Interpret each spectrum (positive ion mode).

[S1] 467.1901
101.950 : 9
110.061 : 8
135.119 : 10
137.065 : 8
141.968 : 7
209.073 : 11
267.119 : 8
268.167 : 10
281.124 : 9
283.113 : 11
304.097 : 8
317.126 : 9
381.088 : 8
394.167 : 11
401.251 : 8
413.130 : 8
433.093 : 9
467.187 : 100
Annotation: Tentative composition C21H32NaO10+. This ion alone may not settle the call. tR 157 s.

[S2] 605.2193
133.084 : 4 [C6H13O3+]
181.046 : 5 [C7H10NaO4+]
202.058 : 5
249.054 : 5
265.998 : 4
303.091 : 4 [C9H19O11+]
315.166 : 5 [C12H27O9+]
323.184 : 4
353.157 : 4
370.130 : 4
398.116 : 4
429.154 : 10
541.995 : 5
602.200 : 5
602.253 : 4
602.720 : 5
603.363 : 4
605.220 : 100 [C28H38NaO13+ precursor]
Annotation: Tentative composition C28H38NaO13+. tR 168 s.
Chance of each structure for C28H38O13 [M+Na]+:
  Lyoniresinol 9'-glucoside, COc1cc(C2c3c(cc(OC)c(O)c3OC)CC(CO)C2COC2OC(CO)C(O)C(O)C2O)cc(OC)c1O: 0.30
  Lyoniresinol 9-glucoside, COc1cc(C2c3c(cc(OC)c(O)c3OC)CC(COC3OC(CO)C(O)C(O)C3O)C2CO)cc(OC)c1O: 0.06
  COc1cc(C2c3c(cc(OC)c(OC)c3O)CC(COC3OC(CO)C(O)C(O)C3O)C2CO)cc(O)c1OC: 0.05
  something else: 0.59

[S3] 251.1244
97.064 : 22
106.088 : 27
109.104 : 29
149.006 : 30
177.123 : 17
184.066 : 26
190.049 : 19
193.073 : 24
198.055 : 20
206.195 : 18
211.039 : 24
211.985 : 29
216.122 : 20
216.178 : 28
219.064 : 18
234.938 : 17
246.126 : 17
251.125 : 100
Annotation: Tentative composition C14H19O4+. Possibly formed in the source. Much of the strong signal is not assigned to this ion. tR 142 s.

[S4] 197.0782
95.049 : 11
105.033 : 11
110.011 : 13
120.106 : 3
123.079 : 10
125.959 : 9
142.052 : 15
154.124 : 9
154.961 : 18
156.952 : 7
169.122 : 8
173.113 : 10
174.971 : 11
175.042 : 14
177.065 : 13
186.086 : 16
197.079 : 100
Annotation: Tentative composition C10H13O4+. A better scan would help confirm this. tR 167 s.

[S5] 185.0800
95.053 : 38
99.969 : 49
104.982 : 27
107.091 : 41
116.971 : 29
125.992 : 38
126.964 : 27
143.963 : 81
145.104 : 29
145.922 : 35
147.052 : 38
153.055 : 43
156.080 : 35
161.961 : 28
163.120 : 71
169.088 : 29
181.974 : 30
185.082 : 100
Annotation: Composition C9H13O4+; not identified further. A better scan would help confirm this. Much of the strong signal is not assigned to this ion. tR 140 s.

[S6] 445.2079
133.082 : 13
142.173 : 12
147.079 : 15 [C10H11O+]
155.100 : 11
157.101 : 12 [C12H13+]
167.106 : 12 [C10H15O2+]
169.114 : 11
175.070 : 10
184.985 : 12
187.110 : 17 [C13H15O+]
193.083 : 14 [C11H13O3+]
194.090 : 16
211.111 : 14 [C15H15O+]
247.136 : 16
249.073 : 10
265.146 : 100 [C15H21O4+]
398.180 : 11
429.222 : 11
Annotation: C21H33O10+; most likely C21H32O10 as [M+H]+. No structure assigned. tR 152 s.
Chance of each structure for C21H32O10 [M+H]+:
  dihydrophaseic acid 4-O-glucoside, CC(C=CC1(O)C2(C)COC1(C)CC(OC1OC(CO)C(O)C(O)C1O)C2)=CC(=O)O: 0.21
  something else: 0.79

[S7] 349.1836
107.072 : 3
109.027 : 3
123.037 : 3
153.050 : 2
162.031 : 2
185.081 : 24 [C9H13O4+]
186.081 : 4
195.030 : 3
245.072 : 3
262.021 : 3
271.115 : 2
272.011 : 2
305.134 : 3
329.009 : 3
329.063 : 2
330.173 : 2
331.106 : 2
349.184 : 100 [C14H30NaO8+ precursor]
Annotation: Tentatively heptaethylene glycol, OCCOCCOCCOCCOCCOCCOCCO or a related isomer (C14H30O8, [M+Na]+). This ion alone may not settle the call. tR 146 s.

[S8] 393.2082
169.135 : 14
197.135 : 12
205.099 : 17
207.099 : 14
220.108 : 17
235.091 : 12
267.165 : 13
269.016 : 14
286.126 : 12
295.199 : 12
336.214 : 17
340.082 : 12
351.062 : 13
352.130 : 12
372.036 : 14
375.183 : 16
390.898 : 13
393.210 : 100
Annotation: Tentative composition C16H34NaO9+. This ion alone may not settle the call. tR 149 s.

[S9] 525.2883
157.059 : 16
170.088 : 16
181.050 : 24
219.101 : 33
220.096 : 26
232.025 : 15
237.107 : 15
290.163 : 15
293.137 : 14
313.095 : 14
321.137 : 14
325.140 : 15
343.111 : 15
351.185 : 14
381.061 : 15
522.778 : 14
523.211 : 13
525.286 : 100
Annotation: Tentative composition C22H46NaO12+. This ion alone may not settle the call. tR 170 s.

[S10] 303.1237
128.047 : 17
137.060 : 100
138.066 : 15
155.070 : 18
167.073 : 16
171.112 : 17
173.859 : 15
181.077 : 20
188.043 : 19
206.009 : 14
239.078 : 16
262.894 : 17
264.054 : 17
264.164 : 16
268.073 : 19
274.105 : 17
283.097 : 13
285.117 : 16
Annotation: Tentative composition C17H19O5+. Much of the strong signal is not assigned to this ion. tR 141 s.

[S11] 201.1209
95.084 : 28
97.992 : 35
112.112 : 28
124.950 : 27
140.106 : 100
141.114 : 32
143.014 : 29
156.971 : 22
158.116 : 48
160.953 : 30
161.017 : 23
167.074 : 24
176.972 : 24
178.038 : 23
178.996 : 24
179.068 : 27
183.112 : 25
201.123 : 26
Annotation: Composition C9H17N2O3+; not identified further. A better scan would help confirm this. tR 141 s.

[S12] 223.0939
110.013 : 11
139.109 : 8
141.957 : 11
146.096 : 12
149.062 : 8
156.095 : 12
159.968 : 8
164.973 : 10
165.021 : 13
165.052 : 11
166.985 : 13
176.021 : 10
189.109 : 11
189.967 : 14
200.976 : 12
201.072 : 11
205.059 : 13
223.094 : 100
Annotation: Tentative composition C10H16NaO4+. This ion alone may not settle the call. tR 137 s.

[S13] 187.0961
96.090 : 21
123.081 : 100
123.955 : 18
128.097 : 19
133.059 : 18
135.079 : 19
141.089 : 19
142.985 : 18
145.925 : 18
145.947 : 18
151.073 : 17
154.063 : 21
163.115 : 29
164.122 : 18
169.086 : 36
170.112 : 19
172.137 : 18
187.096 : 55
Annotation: Tentative composition C9H15O4+. Much of the strong signal is not assigned to this ion. tR 157 s.

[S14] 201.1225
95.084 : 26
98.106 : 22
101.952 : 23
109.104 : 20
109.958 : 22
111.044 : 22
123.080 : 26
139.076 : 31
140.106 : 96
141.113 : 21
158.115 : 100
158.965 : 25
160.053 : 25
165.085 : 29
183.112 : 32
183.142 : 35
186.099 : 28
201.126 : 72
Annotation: Composition C9H17N2O3+; not identified further. A better scan would help confirm this. tR 142 s.

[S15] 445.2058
155.106 : 18 [C9H15O2+]
175.077 : 12 [C11H11O2+]
183.123 : 14
192.941 : 12
193.087 : 18 [C11H13O3+]
193.091 : 18
197.090 : 12
219.132 : 16
247.135 : 45 [C15H19O3+]
248.135 : 15
251.072 : 12
260.098 : 12
265.144 : 100 [C15H21O4+]
265.176 : 12
266.161 : 13
376.012 : 13
399.114 : 12
411.716 : 13
Annotation: Likely dihydrophaseic acid 4-O-glucoside, CC(C=CC1(O)C2(C)COC1(C)CC(OC1OC(CO)C(O)C(O)C1O)C2)=CC(=O)O or a close isomer (C21H32O10, [M+H]+). tR 153 s.
Chance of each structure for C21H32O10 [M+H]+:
  dihydrophaseic acid 4-O-glucoside, CC(C=CC1(O)C2(C)COC1(C)CC(OC1OC(CO)C(O)C(O)C1O)C2)=CC(=O)O: 0.71
  something else: 0.29

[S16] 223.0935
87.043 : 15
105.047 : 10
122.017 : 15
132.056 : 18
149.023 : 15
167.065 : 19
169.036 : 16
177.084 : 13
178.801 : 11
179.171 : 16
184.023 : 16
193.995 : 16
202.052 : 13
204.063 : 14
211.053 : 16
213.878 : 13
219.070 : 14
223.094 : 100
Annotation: Tentative composition C10H16NaO4+. This ion alone may not settle the call. Much of the strong signal is not assigned to this ion. tR 139 s.

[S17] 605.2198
205.045 : 30 [C9H10NaO4+]
244.842 : 24
251.141 : 26
281.135 : 23
293.134 : 25
315.110 : 27 [C14H19O8+]
325.004 : 28
341.191 : 26
365.143 : 23
367.161 : 34 [C15H27O10+]
384.160 : 23
404.055 : 34
413.268 : 23
481.203 : 28
564.113 : 24
586.220 : 24
602.200 : 24
605.222 : 100 [C28H38NaO13+ precursor]
Annotation: Tentative composition C28H38NaO13+. A better scan would help confirm this. tR 163 s.
Chance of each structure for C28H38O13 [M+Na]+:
  Lyoniresinol 9'-glucoside, COc1cc(C2c3c(cc(OC)c(O)c3OC)CC(CO)C2COC2OC(CO)C(O)C(O)C2O)cc(OC)c1O: 0.30
  Lyoniresinol 9-glucoside, COc1cc(C2c3c(cc(OC)c(O)c3OC)CC(COC3OC(CO)C(O)C(O)C3O)C2CO)cc(OC)c1O: 0.05
  COc1cc(C2c3c(cc(OC)c(OC)c3O)CC(COC3OC(CO)C(O)C(O)C3O)C2CO)cc(O)c1OC: 0.04
  something else: 0.61

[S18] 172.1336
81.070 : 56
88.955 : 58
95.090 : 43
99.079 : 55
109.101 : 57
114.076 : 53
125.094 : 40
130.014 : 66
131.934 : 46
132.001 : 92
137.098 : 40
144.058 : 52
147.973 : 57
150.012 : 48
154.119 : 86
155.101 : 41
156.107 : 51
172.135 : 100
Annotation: Tentative composition C9H18NO2+. Much of the strong signal is not assigned to this ion. tR 163 s.

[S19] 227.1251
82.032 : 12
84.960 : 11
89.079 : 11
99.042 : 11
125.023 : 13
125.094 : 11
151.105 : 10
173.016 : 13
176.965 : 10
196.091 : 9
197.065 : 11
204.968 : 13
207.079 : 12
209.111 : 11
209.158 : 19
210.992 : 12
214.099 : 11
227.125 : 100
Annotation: Composition C10H20NaO4+; not identified further. This ion alone may not settle the call. tR 169 s.

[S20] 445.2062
111.044 : 29 [C6H7O2+]
133.052 : 12
135.085 : 12
143.086 : 11 [C11H11+]
145.053 : 10
193.083 : 30
221.116 : 10 [C13H17O3+]
229.122 : 11 [C15H17O2+]
235.198 : 13
242.261 : 11
247.133 : 37 [C15H19O3+]
265.144 : 100 [C15H21O4+]
266.145 : 18
267.146 : 11
271.115 : 10 [C13H19O6+]
293.188 : 11
309.038 : 11
425.149 : 11
Annotation: Tentatively dihydrophaseic acid 4-O-glucoside, CC(C=CC1(O)C2(C)COC1(C)CC(OC1OC(CO)C(O)C(O)C1O)C2)=CC(=O)O or a related isomer (C21H32O10, [M+H]+). tR 155 s.
Chance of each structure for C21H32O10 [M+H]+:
  dihydrophaseic acid 4-O-glucoside, CC(C=CC1(O)C2(C)COC1(C)CC(OC1OC(CO)C(O)C(O)C1O)C2)=CC(=O)O: 0.63
  something else: 0.37

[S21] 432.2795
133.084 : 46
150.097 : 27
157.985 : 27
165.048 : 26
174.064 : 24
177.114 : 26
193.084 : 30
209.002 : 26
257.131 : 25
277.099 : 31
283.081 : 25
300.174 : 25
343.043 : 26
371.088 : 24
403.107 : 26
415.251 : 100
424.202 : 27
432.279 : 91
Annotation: Tentative composition C18H42NO10+. A better scan would help confirm this. tR 158 s.

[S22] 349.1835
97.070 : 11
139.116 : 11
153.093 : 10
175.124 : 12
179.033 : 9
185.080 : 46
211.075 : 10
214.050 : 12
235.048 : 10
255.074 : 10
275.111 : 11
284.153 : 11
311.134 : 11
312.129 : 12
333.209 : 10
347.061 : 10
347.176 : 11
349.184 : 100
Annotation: Tentative composition C14H30NaO8+. This ion alone may not settle the call. tR 147 s.

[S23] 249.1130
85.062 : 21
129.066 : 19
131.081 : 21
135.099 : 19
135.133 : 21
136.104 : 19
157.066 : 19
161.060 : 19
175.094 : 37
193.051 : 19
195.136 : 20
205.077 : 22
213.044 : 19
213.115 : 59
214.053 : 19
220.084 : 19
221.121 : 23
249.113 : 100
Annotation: Tentative composition C14H17O4+. A better scan would help confirm this. Much of the strong signal is not assigned to this ion. tR 167 s.

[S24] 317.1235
135.082 : 24
167.071 : 46 [C9H11O3+]
182.058 : 35
189.065 : 20
194.026 : 21
194.056 : 47
197.081 : 65 [C10H13O4+]
204.081 : 36
209.079 : 100 [C11H13O4+]
220.077 : 41
227.094 : 65
235.100 : 22
251.090 : 37 [C13H15O5+]
254.172 : 21
263.091 : 23 [C14H15O5+]
281.102 : 50 [C14H17O6+]
281.141 : 22
282.105 : 28
Annotation: Tentative composition C14H21O8+. tR 146 s.

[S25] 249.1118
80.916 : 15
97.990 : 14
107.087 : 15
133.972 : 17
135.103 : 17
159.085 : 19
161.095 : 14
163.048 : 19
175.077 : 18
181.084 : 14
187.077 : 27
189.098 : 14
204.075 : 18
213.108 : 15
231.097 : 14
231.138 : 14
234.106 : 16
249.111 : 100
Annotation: Tentative composition C14H17O4+. A better scan would help confirm this. Much of the strong signal is not assigned to this ion. tR 170 s.

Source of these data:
Sample origin: Homo sapiens
Mass spectrometer: maXis
Time: 4 months after first collection (Time2)
Method: maXis Impact, ESI positive
Material: phone surface swab
Extract: ethanol-water (1:1)
Study: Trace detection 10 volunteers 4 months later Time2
